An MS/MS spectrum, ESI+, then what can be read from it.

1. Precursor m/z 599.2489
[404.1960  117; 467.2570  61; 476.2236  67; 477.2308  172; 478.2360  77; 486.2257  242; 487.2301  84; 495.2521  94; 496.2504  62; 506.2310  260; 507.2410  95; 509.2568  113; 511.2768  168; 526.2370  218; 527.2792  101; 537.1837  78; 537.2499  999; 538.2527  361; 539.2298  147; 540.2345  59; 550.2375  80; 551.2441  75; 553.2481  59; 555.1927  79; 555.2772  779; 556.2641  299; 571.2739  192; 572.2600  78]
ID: Best ion formula, uncertain: C33H35N4O7+. A better scan would help confirm this. Elutes at 1101 s.

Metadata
Source given for the study: environmental samples
Mass spectrometer: Q Exactive
Preparation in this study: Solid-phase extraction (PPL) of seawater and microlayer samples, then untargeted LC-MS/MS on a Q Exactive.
Sample: setting: seaspray mesocosm; material: total organic matter; extract: solid-phase extraction (PPL)
Dataset: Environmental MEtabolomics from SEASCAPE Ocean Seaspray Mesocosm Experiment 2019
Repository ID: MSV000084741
